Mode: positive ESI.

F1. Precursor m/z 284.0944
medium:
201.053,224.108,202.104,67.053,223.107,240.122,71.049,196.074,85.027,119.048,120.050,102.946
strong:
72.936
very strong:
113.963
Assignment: Formula candidates: C13H18NO4S+ (score 0.53, explains 71%). If right, neutral C13H17NO4S, [M+H]+. Under C13H18NO4S+: assigned ions: 240.122 C12H18NO4+, 201.053 C12H9O3+, 196.074 C13H10NO+, 119.048 C8H7O+, 113.963 C3NO2S+, 85.027 C4H5O2+, 71.049 C4H7O+, 67.053 C5H7+.

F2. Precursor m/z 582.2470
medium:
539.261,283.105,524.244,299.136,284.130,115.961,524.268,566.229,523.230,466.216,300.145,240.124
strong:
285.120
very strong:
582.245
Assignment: Unassigned.

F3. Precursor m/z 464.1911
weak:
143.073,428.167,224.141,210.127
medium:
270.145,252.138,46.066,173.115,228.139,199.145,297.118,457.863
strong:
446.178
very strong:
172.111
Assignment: Likely CCc1cccc2c3c([nH]c12)C(CC)(CC(=O)OC1OC(C(=O)O)C(O)C(O)C1O)OCC3 or a close isomer (C23H29NO9, [M+H]+). (p = 0.83).
Possible structures for C23H29NO9 [M+H]+ (probability): CCc1cccc2c3c([nH]c12)C(CC)(CC(=O)OC1OC(C(=O)O)C(O)C(O)C1O)OCC3: 83%; something else: 17%
Assigned peaks: 446.178 = C23H28NO8+; 297.118 = C11H21O9+; 252.138 = C17H18NO+; 228.139 = C15H18NO+; 172.111 = C12H14N+; 46.066 = C2H8N+

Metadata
Organism: Homo sapiens
Instrument: 6545 Q-TOF LC/MS
Study: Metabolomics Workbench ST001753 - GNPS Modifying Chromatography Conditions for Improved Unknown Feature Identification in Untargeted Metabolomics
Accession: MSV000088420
